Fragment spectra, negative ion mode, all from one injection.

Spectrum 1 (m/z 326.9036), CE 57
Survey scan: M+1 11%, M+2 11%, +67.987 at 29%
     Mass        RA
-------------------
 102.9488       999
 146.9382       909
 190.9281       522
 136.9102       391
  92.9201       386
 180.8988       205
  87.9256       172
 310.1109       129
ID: Likely inorganic or metal-containing ion. It comes off at 446 s.

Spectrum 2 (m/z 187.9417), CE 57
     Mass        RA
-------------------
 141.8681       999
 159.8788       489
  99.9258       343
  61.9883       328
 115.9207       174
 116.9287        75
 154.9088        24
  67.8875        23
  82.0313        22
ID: Likely inorganic or metal-containing ion. The spectrum may be mixed. It comes off at 447 s.

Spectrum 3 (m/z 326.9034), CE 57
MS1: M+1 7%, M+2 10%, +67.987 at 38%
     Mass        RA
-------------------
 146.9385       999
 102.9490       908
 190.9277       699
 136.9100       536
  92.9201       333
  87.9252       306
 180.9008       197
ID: Likely inorganic or metal-containing ion. It comes off at 450 s.

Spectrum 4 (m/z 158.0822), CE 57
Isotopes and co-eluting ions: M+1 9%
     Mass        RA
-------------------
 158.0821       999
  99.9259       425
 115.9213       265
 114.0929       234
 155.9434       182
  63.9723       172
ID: Best ion formula, uncertain: C7H12NO3-. It comes off at 451 s.

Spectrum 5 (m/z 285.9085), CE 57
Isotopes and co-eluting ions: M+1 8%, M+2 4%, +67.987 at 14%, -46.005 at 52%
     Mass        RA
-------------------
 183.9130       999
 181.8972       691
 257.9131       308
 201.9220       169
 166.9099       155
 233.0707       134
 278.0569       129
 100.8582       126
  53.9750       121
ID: Likely inorganic or metal-containing ion. It comes off at 452 s.

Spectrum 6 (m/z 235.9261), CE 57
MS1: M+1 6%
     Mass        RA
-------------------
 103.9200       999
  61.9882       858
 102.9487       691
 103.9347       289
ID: Likely inorganic or metal-containing ion. It comes off at 447 s.

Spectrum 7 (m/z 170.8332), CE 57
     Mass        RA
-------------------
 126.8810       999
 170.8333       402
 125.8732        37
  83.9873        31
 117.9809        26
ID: Likely inorganic or metal-containing ion. The spectrum may be mixed. It comes off at 446 s.

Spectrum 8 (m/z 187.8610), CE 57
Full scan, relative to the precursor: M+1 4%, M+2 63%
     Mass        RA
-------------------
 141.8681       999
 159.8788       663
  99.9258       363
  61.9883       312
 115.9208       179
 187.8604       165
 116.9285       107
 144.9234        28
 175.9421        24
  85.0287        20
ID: Likely inorganic or metal-containing ion. It comes off at 446 s.

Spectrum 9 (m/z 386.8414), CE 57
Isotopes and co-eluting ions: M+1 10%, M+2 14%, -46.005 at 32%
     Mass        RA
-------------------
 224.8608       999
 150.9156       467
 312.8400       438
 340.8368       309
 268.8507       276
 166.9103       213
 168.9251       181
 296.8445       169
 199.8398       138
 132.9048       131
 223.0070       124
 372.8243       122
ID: Likely inorganic or metal-containing ion. It comes off at 446 s.

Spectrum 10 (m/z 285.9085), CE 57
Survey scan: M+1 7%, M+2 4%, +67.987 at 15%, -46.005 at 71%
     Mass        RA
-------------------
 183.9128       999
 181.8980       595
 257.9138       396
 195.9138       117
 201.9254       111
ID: Likely inorganic or metal-containing ion. It comes off at 447 s.

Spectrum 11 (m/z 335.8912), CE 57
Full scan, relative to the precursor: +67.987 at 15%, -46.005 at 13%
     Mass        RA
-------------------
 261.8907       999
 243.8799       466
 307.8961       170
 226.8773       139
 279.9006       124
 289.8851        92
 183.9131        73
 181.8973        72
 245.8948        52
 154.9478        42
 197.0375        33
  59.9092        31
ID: Likely inorganic or metal-containing ion. It comes off at 448 s.

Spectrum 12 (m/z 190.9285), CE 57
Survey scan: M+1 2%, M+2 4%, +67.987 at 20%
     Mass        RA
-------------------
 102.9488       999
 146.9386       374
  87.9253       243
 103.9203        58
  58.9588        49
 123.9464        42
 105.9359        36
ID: Likely inorganic or metal-containing ion. It comes off at 449 s.

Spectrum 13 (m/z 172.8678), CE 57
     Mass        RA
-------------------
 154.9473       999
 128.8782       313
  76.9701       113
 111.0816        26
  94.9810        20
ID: Likely inorganic or metal-containing ion. The spectrum may be mixed. It comes off at 449 s.

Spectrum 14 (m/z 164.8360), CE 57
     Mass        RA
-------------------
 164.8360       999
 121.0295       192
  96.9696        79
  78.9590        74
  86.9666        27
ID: Likely inorganic or metal-containing ion. It comes off at 451 s.

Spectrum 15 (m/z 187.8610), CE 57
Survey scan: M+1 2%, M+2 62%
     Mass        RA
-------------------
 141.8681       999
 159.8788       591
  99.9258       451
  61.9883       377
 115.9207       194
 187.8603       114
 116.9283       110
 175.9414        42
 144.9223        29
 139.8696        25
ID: Likely inorganic or metal-containing ion. It comes off at 450 s.

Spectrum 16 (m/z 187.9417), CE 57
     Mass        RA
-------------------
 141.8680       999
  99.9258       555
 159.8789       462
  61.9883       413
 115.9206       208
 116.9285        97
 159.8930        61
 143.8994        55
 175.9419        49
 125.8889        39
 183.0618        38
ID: Likely inorganic or metal-containing ion. The spectrum may be mixed. It comes off at 452 s.

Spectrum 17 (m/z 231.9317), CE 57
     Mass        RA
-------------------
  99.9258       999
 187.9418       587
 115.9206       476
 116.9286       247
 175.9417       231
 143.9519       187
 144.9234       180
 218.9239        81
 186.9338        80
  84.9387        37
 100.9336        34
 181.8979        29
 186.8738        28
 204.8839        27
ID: Likely inorganic or metal-containing ion. It comes off at 449 s.

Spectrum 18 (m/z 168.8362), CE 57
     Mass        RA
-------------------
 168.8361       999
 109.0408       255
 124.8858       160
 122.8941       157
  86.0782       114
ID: Likely inorganic or metal-containing ion. It comes off at 448 s.

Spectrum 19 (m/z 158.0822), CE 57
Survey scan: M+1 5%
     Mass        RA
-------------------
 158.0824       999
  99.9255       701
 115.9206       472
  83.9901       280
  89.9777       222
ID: Best ion formula, uncertain: C7H12NO3-. Some main peaks are unassigned, so the spectrum may be mixed. It comes off at 447 s.

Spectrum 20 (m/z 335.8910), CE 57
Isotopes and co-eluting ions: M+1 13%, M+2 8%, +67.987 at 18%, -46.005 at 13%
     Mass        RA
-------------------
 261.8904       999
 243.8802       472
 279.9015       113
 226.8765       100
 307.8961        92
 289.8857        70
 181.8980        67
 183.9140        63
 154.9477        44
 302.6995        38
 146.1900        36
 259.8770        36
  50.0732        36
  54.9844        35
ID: Likely inorganic or metal-containing ion. It comes off at 453 s.

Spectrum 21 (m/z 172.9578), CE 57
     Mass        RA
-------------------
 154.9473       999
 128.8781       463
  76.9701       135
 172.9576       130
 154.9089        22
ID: Likely inorganic or metal-containing ion. This scan alone may not settle the call. The spectrum may be mixed. It comes off at 447 s.

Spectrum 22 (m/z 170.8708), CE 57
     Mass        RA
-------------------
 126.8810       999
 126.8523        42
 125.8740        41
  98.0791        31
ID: Likely inorganic or metal-containing ion. This scan alone may not settle the call. The spectrum may be mixed. It comes off at 452 s.

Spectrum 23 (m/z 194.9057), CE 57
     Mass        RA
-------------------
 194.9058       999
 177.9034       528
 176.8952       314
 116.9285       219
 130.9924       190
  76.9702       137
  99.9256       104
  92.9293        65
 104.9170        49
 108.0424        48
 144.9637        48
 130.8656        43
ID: Likely inorganic or metal-containing ion. It comes off at 446 s.

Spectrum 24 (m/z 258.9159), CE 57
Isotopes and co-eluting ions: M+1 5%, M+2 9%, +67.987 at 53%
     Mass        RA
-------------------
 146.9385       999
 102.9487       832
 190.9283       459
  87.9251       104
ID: Likely inorganic or metal-containing ion. It comes off at 448 s.

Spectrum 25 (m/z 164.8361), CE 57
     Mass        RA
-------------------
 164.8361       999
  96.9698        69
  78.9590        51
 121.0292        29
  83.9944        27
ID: Likely inorganic or metal-containing ion. This scan alone may not settle the call. It comes off at 447 s.

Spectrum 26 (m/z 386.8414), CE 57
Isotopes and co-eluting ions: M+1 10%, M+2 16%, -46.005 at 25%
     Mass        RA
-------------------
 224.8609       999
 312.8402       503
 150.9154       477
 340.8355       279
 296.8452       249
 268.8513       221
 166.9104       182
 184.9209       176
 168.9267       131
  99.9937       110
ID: Likely inorganic or metal-containing ion. It comes off at 451 s.

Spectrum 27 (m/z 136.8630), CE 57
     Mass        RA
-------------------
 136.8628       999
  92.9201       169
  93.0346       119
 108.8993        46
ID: Likely inorganic or metal-containing ion. This scan alone may not settle the call. It comes off at 446 s.

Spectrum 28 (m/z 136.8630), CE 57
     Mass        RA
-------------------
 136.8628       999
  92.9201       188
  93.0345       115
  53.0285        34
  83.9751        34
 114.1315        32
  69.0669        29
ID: Likely inorganic or metal-containing ion. This scan alone may not settle the call. It comes off at 450 s.

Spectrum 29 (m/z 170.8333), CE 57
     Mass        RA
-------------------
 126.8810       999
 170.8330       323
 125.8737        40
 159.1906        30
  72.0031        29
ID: Likely inorganic or metal-containing ion. The spectrum may be mixed. It comes off at 450 s.

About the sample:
Instrument: Thermo Q Exactive HF hybrid Orbitrap
Run type: blank
Project: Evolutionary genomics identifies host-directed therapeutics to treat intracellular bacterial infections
